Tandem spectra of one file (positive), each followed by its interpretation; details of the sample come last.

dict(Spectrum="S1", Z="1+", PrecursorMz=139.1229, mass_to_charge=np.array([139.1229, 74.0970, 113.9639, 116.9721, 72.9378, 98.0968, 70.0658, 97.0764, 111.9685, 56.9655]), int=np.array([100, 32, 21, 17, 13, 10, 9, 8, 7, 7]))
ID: Ion formula probably C8H15N2+. The call may need more than this one scan. Observed at 4.5 min.

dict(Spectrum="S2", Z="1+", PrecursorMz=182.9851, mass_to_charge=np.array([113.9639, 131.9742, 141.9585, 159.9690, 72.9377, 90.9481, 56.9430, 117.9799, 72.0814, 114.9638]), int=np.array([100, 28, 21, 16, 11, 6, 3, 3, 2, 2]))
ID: Reads as inorganic or metal-containing ion. Confidence 0.80. Observed at 4.5 min.

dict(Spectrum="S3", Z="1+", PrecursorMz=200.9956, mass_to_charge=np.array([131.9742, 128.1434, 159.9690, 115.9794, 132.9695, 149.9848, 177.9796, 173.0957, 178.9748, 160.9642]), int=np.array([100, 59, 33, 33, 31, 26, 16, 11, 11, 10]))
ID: Reads as inorganic or metal-containing ion. Confidence 0.80. Observed at 4.5 min.

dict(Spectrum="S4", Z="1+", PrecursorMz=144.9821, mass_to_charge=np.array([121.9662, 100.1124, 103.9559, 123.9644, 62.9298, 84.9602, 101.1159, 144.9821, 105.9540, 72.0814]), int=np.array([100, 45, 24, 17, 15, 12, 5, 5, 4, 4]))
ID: Reads as inorganic or metal-containing ion. Confidence 0.80. Observed at 4.5 min.

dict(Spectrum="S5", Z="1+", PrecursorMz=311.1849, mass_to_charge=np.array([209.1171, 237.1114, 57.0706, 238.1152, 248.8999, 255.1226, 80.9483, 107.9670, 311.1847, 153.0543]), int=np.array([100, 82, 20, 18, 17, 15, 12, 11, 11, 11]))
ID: C17H27O5+; most likely C17H26O5 as [M+H]+. No structure assigned. A better scan would help confirm this. Confidence 0.78. Observed at 4.5 min.
Fragment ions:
- 311.1847 = C17H27O5+ (precursor)
- 255.1226 = C13H19O5+ loss of C4H8
- 237.1114 = C13H17O4+ loss of C4H10O
- 209.1171 = C12H17O3+ loss of C5H10O2
- 153.0543 = C8H9O3+ loss of C9H18O2
- 57.0706 = C4H9+

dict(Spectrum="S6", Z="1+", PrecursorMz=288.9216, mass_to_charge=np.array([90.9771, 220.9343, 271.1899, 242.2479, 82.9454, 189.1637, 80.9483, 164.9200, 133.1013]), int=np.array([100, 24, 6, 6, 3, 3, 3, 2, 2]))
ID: Reads as inorganic or metal-containing ion. Confidence 0.80. Observed at 4.5 min.

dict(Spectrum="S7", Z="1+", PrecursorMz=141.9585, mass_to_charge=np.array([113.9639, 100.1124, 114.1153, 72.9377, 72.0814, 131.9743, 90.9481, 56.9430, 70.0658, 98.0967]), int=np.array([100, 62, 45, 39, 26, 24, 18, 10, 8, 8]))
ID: Reads as inorganic or metal-containing ion. Confidence 0.80. Observed at 4.6 min.

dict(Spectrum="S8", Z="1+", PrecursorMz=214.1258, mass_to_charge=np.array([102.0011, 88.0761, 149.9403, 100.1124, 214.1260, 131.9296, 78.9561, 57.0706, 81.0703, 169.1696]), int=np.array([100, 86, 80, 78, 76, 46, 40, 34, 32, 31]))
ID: Likely Octhilinone, CCCCCCCCn1sccc1=O (C11H19NOS, [M+H]+). Confidence 0.71. Observed at 4.6 min.
Fragment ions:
- 214.1260 = C11H20NOS+ (precursor)
- 102.0011 = C3H4NOS+ loss of C8H16
- 100.1124 = C6H14N+ loss of C5H6OS
- 88.0761 = C4H10NO+ loss of C7H10S
- 81.0703 = C6H9+ loss of C5H11NOS
- 57.0706 = C4H9+ from *CCCC
Structure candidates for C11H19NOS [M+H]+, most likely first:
- Octhilinone, CCCCCCCCn1sccc1=O (71%)
- other (29%)

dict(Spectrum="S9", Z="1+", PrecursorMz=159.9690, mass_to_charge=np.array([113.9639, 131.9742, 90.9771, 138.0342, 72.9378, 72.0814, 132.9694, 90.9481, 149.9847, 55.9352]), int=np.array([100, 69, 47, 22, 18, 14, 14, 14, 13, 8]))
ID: Reads as inorganic or metal-containing ion. Confidence 0.80. Observed at 4.6 min.

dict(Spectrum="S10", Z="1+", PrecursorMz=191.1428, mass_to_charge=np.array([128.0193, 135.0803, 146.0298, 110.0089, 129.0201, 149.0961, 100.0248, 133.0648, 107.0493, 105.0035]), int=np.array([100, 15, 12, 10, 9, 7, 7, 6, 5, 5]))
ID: The ion is C13H19O+. This ion alone may not settle the call. Much of the strong signal is not assigned to this ion. Observed at 4.6 min.

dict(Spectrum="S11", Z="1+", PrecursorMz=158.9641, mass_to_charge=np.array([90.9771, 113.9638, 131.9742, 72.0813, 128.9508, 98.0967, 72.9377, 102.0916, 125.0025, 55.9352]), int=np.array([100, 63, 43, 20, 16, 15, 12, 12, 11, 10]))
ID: Reads as inorganic or metal-containing ion. Confidence 0.80. Observed at 4.6 min.

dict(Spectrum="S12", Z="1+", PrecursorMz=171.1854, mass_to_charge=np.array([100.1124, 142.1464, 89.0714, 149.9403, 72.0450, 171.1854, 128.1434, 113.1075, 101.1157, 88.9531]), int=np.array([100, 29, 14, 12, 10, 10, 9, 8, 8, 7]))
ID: C10H23N2+; most likely C10H22N2 as [M+H]+. No structure assigned. Confidence 0.89. Observed at 4.7 min.
Fragment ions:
- 171.1854 = C10H23N2+ (precursor)
- 128.1434 = C8H18N+ loss of C2H5N
- 113.1075 = C6H13N2+ loss of C4H10
- 100.1124 = C6H14N+ loss of C4H9N
Structure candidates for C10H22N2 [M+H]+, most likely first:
- N,N,N',N'-tetraethylethene-1,2-diamine, CCN(C=CN(CC)CC)CC (17%)
- other (83%)

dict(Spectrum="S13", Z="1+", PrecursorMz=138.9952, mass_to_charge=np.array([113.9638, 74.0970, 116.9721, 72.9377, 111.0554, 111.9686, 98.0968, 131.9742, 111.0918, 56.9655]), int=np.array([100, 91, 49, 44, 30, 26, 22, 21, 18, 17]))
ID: Reads as inorganic or metal-containing ion. Confidence 0.80. Observed at 4.7 min.

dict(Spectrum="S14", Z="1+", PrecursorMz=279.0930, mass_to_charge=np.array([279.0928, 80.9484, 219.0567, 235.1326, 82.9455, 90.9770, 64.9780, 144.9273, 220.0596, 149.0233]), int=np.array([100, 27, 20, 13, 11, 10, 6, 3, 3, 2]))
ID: The ion is C18H16OP+. Observed at 4.7 min.

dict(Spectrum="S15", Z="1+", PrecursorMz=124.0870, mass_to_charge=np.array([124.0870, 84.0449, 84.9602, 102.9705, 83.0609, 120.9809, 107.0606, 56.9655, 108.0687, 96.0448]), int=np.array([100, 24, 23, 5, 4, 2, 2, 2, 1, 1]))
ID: Ion formula probably C6H10N3+. The call may need more than this one scan. Observed at 4.7 min.

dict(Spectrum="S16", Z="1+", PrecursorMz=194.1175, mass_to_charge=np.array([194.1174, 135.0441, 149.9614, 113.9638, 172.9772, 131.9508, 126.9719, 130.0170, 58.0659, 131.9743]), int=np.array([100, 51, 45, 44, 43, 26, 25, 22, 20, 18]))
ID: The ion is C11H16NO2+. A better scan would help confirm this. Much of the strong signal is not assigned to this ion. Observed at 4.8 min.

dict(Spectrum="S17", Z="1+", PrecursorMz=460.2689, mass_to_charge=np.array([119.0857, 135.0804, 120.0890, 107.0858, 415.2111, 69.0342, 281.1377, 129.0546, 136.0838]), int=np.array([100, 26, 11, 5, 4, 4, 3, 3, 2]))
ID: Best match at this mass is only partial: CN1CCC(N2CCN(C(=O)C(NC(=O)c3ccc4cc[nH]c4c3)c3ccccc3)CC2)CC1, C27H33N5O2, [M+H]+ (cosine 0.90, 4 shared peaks). Low-mass fragments fit 135.0804 C9H11O+, 119.0857 C9H11+, 107.0858 C8H11+. Observed at 4.8 min.

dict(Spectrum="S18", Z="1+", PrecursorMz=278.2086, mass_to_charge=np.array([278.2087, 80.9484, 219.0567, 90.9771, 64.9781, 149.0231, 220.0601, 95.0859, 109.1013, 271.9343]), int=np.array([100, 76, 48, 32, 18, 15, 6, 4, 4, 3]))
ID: The ion is C15H29NNaO2+. This ion alone may not settle the call. Much of the strong signal is not assigned to this ion. Observed at 4.8 min.

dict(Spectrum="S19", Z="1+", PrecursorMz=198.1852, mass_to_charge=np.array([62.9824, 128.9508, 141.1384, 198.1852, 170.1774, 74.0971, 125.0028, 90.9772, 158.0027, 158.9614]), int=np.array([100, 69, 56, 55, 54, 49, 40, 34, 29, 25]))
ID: Ion formula probably C12H24NO+. The call may need more than this one scan. Much of the strong signal is not assigned to this ion. Observed at 4.8 min.

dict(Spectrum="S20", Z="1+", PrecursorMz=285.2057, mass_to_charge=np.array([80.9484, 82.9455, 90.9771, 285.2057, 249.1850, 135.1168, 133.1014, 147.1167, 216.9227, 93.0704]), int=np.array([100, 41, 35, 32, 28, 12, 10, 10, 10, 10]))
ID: The ion is C16H29O4+. Much of the strong signal is not assigned to this ion. Observed at 4.8 min.

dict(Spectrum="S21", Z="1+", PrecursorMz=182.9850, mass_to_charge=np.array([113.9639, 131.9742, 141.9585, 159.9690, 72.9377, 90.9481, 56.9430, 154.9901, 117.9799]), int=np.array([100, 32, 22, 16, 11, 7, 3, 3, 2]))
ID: Reads as inorganic or metal-containing ion. Confidence 0.80. Observed at 4.8 min.

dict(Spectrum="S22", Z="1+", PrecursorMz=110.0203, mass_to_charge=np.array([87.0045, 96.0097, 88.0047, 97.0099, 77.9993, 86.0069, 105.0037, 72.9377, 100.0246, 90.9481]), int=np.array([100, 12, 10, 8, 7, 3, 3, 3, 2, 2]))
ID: Probably not a sample metabolite as such: magnesium adduct ion, MgC2H4N3O+. A better scan would help confirm this. Confidence 0.89. Observed at 4.9 min.

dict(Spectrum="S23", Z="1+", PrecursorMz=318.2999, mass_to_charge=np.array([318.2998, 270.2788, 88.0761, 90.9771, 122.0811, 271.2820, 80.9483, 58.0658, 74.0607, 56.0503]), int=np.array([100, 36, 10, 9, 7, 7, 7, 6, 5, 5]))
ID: [M+H]+ of C18H39NO3; a weak lead is N,N-bis(2-hydroxyethyl)tetradecan-1-amine oxide, CCCCCCCCCCCCCC[N+]([O-])(CCO)CCO or something close to it. Class: Organonitrogen compounds. Confidence 0.69. Observed at 4.9 min.
Fragment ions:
- 318.2998 = C18H40NO3+ (precursor)
- 270.2788 = C17H36NO+ loss of CH4O2
- 122.0811 = C4H12NO3+ loss of C14H28
- 88.0761 = C4H10NO+
- 74.0607 = C3H8NO+
- 58.0658 = C3H8N+
- 56.0503 = C3H6N+
Structure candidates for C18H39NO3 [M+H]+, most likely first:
- N,N-bis(2-hydroxyethyl)tetradecan-1-amine oxide, CCCCCCCCCCCCCC[N+]([O-])(CCO)CCO (69%)
- other (31%)

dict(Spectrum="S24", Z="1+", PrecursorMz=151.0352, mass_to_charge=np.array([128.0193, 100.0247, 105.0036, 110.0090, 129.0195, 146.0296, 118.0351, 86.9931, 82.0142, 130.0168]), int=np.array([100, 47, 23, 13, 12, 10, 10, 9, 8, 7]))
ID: Probably not a sample metabolite as such: magnesium adduct ion, MgC5H7N2O2+. Confidence 0.79. Observed at 4.9 min.

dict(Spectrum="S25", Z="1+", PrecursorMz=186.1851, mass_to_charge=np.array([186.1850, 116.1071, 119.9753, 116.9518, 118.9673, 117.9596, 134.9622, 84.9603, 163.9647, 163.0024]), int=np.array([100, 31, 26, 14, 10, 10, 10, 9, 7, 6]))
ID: C11H24NO+; most likely C11H23NO as [M+H]+. No structure assigned. Observed at 4.9 min.

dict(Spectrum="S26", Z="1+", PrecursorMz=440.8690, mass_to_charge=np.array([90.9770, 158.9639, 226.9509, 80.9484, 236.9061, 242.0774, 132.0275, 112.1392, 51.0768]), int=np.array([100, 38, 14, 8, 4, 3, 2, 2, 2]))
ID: Reads as inorganic or metal-containing ion. Confidence 0.80. Observed at 4.9 min.

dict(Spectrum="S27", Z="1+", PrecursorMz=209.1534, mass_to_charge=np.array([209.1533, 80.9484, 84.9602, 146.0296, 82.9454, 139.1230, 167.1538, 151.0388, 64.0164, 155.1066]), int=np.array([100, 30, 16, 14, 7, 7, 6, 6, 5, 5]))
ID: The ion is C13H21O2+. A better scan would help confirm this. Observed at 4.9 min.

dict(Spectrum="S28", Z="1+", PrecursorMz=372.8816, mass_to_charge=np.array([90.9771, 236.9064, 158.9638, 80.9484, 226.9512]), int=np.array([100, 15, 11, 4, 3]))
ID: Reads as inorganic or metal-containing ion. Confidence 0.80. Observed at 4.9 min.

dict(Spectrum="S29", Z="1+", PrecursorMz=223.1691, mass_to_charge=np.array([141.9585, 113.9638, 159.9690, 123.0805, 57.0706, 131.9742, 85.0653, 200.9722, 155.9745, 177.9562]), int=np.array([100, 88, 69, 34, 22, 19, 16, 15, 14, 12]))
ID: C14H23O2+; most likely C14H22O2 as [M+H]+. No structure assigned. Much of the strong signal is not assigned to this ion. Observed at 4.9 min.

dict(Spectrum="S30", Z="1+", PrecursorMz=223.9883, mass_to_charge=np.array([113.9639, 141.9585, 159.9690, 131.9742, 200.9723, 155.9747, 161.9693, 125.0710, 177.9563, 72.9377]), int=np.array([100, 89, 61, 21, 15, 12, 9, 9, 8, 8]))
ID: Reads as inorganic or metal-containing ion. Confidence 0.80. Observed at 5.0 min.

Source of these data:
Source: Homo sapiens
Instrument: Q Exactive
Material: blood plasma
Dataset: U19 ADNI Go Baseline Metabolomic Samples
